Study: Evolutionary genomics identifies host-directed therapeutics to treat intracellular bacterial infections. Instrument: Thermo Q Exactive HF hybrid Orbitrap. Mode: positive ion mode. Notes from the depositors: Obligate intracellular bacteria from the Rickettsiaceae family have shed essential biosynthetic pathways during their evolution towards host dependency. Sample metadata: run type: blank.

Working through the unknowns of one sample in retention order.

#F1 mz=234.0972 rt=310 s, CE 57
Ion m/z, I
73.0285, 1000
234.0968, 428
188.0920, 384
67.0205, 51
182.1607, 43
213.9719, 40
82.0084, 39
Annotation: Best ion formula, uncertain: C9H16NO6+.
Peaks: 234.0968 C9H16NO6+ (precursor); 188.0920 C8H14NO4+ (loss of CH2O2); 73.0285 C3H5O2+ (loss of C6H11NO4)

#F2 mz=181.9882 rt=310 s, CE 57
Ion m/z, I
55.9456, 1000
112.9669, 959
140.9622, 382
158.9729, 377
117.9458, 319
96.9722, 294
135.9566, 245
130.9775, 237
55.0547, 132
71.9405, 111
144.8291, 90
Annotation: Likely inorganic or metal-containing ion.

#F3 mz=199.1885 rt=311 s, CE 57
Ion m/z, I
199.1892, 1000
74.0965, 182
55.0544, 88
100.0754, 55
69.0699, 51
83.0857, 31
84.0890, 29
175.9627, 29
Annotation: Tentatively Azacyclotridecan-2-one, O=C1CCCCCCCCCCCN1 (C12H23NO, [M+H]+). The selected precursor is its M+1 isotope peak.

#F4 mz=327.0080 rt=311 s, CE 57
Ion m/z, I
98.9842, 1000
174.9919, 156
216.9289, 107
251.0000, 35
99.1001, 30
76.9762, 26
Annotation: Best ion formula, uncertain: C9H19Cl3O4P+. Class: Organic phosphoric acids and derivatives.
Ranked candidates for C9H18Cl3O4P [M+H]+: Tris(1-chloro-2-propyl)phosphate, CC(CCl)OP(=O)(OC(C)CCl)OC(C)CCl (0.30); Tris(2-chloropropyl) phosphate, CC(Cl)COP(=O)(OCC(C)Cl)OCC(C)Cl (0.04); not listed (0.66)

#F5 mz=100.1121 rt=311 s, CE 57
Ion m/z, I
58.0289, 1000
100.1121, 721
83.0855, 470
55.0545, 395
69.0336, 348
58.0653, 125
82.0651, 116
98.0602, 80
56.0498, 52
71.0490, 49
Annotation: Ion formula C6H14N+; adduct and structure open. This scan alone may not settle the call. The spectrum may be mixed.

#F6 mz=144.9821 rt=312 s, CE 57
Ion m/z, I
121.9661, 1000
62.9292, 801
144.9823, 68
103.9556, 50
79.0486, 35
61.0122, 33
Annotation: Likely inorganic or metal-containing ion.

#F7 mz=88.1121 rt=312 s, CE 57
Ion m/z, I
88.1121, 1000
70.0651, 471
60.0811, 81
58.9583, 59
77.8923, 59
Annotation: Ion formula C5H14N+; adduct and structure open. This scan alone may not settle the call.

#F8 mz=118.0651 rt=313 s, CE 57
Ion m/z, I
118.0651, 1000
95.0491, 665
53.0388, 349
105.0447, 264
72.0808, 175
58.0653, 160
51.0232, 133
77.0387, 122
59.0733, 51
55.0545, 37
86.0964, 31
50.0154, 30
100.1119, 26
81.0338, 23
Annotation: Ion formula C8H8N+; adduct and structure open.

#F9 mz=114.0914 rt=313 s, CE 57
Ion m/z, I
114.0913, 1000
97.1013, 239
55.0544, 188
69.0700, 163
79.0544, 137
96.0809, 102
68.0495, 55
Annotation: Ion C6H12NO+, likely [M+H]+ of C6H11NO; structure open. The spectrum may be mixed.
Ranked candidates for C6H11NO [M+H]+: Caprolactam, OC1=NCCCCC1 (0.38); not listed (0.62)
Peaks: 114.0913 C6H12NO+ (precursor); 96.0809 C6H10N+ (loss of H2O); 79.0544 C6H7+ (loss of H2O + NH3); 69.0700 C5H9+ (loss of CH3NO); 68.0495 C4H6N+ (loss of C2H6O); 55.0544 C4H7+ (loss of C2H5NO)

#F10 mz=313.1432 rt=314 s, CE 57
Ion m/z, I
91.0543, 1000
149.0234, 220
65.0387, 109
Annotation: [M+H]+ of C19H20O4; probably Benzyl butyl phthalate, CCCCOC(=O)c1ccccc1C(=O)OCc1ccccc1 or a near isomer. Class: Benzene and substituted derivatives.
Ranked candidates for C19H20O4 [M+H]+: Benzyl butyl phthalate, CCCCOC(=O)c1ccccc1C(=O)OCc1ccccc1 (0.85); not listed (0.15)
Peaks: 149.0234 C8H5O3+ (loss of C11H16O); 91.0543 C7H7+; 65.0387 C5H5+

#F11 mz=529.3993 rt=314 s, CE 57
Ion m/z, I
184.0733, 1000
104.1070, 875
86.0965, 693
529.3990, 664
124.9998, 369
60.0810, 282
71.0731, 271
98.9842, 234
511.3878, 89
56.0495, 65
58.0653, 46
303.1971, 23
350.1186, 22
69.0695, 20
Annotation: Small ions: 104.1070 C5H14NO+, 86.0965 C5H12N+, 60.0810 C3H10N+, 56.0495 C3H6N+. Possible markers: 104.1070 (choline).

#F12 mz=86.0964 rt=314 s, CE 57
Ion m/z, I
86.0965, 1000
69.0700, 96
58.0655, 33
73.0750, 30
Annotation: Ion C5H12N+, likely [M+H]+ of C5H11N; structure open.
Ranked candidates for C5H11N [M+H]+: Piperidine, C1CCNCC1 (0.15); 3-methylbut-3-en-2-amine, C=C(C)C(C)N (0.04); 3-methylbutan-1-imine, CC(C)CC=N (0.04); not listed (0.77)
Peaks: 86.0965 C5H12N+ (precursor); 69.0700 C5H9+ (loss of NH3); 58.0655 C3H8N+ (loss of C2H4)

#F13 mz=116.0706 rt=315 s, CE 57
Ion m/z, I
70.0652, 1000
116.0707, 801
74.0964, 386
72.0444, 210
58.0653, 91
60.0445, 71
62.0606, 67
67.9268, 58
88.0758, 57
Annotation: [M+H]+ of C5H9NO2; probably Proline, O=C(O)C1CCCN1 or a near isomer. Class: Carboxylic acids and derivatives.
Ranked candidates for C5H9NO2 [M+H]+: Proline, O=C(O)C1CCCN1 (0.50); 2-(prop-1-enylamino)acetic acid, CC=CNCC(=O)O (0.03); not listed (0.47)
Peaks: 116.0707 C5H10NO2+ (precursor); 88.0758 C4H10NO+ (loss of CO); 72.0444 C3H6NO+ (loss of C2H4O); 70.0652 C4H8N+ (loss of CH2O2); 62.0606 C2H8NO+ (loss of C3H2O); 60.0445 C2H6NO+ (loss of C3H4O); 58.0653 C3H8N+ (loss of C2H2O2)

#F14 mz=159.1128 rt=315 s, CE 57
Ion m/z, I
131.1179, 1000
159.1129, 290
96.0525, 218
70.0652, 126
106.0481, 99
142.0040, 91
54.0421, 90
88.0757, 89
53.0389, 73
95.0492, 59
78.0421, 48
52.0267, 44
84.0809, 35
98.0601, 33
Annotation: [M+H]+ of C7H14N2O2, probably 4-(2-hydroxyethyl)piperazine-1-carbaldehyde, O=CN1CCN(CCO)CC1. Class: Diazinanes.
Ranked candidates for C7H14N2O2 [M+H]+: 4-(2-hydroxyethyl)piperazine-1-carbaldehyde, O=CN1CCN(CCO)CC1 (0.72); 1-(2-hydroxyethyl)-3-methylpiperazin-2-one, CC1NCCN(CCO)C1=O (0.06); not listed (0.22)
Peaks: 159.1129 C7H15N2O2+ (precursor); 131.1179 C6H15N2O+ (loss of CO); 95.0492 C6H7O+ (loss of CH8N2O); 88.0757 C4H10NO+ (loss of C3H5NO); 70.0652 C4H8N+ (loss of C3H7NO2); 53.0389 C4H5+ (loss of C3H10N2O2)

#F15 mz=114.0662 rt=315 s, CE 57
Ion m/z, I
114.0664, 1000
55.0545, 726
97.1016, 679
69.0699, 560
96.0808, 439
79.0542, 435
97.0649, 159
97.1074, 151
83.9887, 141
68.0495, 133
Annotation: Best ion formula, uncertain: C4H8N3O+. The spectrum may be mixed.

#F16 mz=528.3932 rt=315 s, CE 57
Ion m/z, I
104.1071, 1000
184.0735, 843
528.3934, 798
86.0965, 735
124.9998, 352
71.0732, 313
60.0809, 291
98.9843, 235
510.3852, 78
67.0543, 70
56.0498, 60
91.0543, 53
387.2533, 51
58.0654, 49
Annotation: Small ions: 104.1071 C5H14NO+, 91.0543 C7H7+, 86.0965 C5H12N+, 67.0543 C5H7+, 60.0809 C3H10N+, 56.0498 C3H6N+. Possible markers: 104.1071 (choline).

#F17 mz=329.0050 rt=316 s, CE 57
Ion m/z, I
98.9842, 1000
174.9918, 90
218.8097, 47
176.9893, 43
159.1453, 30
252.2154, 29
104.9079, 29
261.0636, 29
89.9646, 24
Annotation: Best ion formula, uncertain: C9H19Cl3O4P+. Class: Organic phosphoric acids and derivatives. The selected precursor is its M+2 isotope peak.

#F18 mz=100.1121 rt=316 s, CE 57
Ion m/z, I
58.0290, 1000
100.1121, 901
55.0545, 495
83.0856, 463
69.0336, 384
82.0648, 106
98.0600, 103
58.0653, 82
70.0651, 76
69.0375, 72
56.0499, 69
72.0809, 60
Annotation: Ion formula C6H14N+; adduct and structure open. The spectrum may be mixed.

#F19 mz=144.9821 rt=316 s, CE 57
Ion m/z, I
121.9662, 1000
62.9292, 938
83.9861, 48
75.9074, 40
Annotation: Likely inorganic or metal-containing ion.

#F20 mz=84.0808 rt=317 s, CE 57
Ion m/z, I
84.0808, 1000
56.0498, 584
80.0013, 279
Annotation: Ion C5H10N+, likely [M+H]+ of C5H9N; structure open. This scan alone may not settle the call.
Ranked candidates for C5H9N [M+H]+: Pentanenitrile, CCCCC#N (0.29); not listed (0.71)
Peaks: 84.0808 C5H10N+ (precursor); 56.0498 C3H6N+ (loss of C2H4)

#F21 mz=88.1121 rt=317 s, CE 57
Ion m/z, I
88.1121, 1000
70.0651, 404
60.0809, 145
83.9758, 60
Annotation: Ion formula C5H14N+; adduct and structure open. Possibly formed in the source.

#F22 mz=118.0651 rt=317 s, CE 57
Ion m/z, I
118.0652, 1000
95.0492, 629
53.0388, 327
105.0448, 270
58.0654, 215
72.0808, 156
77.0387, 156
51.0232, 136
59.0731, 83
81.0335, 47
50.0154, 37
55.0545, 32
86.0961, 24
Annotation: Ion formula C8H8N+; adduct and structure open.

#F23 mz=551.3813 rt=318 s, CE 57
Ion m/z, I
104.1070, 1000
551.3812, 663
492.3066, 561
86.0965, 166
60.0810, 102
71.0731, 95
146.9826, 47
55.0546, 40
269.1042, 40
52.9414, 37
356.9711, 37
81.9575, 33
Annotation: Small ions: 104.1070 C5H14NO+, 86.0965 C5H12N+, 60.0810 C3H10N+. Possible markers: 104.1070 (choline), 86.0965 (leucine or isoleucine immonium).

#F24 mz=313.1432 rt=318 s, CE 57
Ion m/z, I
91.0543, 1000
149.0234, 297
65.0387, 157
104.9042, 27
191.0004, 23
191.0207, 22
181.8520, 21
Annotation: [M+H]+ of C19H20O4; probably Benzyl butyl phthalate, CCCCOC(=O)c1ccccc1C(=O)OCc1ccccc1 or a near isomer. Class: Benzene and substituted derivatives.
Ranked candidates for C19H20O4 [M+H]+: Benzyl butyl phthalate, CCCCOC(=O)c1ccccc1C(=O)OCc1ccccc1 (0.84); not listed (0.16)
Peaks: 149.0234 C8H5O3+ (loss of C11H16O); 91.0543 C7H7+; 65.0387 C5H5+

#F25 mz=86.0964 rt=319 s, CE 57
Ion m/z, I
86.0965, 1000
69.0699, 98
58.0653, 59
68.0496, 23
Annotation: Ion C5H12N+, likely [M+H]+ of C5H11N; structure open.
Ranked candidates for C5H11N [M+H]+: Piperidine, C1CCNCC1 (0.20); 3-methylbutan-1-imine, CC(C)CC=N (0.10); 2-methylbutan-1-imine, CCC(C)C=N (0.04); not listed (0.66)
Peaks: 86.0965 C5H12N+ (precursor); 69.0699 C5H9+ (loss of NH3); 58.0653 C3H8N+ (loss of C2H4)

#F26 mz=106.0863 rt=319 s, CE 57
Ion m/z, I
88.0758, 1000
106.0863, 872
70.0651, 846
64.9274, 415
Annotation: [M+H]+ of C4H11NO2, probably Diethanolamine, OCCNCCO. Class: Organonitrogen compounds.
Ranked candidates for C4H11NO2 [M+H]+: Diethanolamine, OCCNCCO (0.87); not listed (0.13)
Peaks: 106.0863 C4H12NO2+ (precursor); 88.0758 C4H10NO+ (loss of H2O); 70.0651 C4H8N+ (loss of 2 H2O)

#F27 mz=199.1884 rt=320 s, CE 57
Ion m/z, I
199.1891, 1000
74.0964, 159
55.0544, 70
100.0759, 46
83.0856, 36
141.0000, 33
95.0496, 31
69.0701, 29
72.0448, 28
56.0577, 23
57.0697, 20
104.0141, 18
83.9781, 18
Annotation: Tentatively Azacyclotridecan-2-one, O=C1CCCCCCCCCCCN1 (C12H23NO, [M+H]+). The selected precursor is its M+1 isotope peak.

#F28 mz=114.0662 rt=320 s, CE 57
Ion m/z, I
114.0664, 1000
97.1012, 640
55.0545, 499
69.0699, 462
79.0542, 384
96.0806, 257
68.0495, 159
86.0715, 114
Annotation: Best ion formula, uncertain: C4H8N3O+. This scan alone may not settle the call. The spectrum may be mixed.

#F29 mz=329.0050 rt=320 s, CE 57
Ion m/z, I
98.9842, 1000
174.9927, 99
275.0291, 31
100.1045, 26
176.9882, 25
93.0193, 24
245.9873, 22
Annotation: Best ion formula, uncertain: C9H19Cl3O4P+. The selected precursor is its M+2 isotope peak.
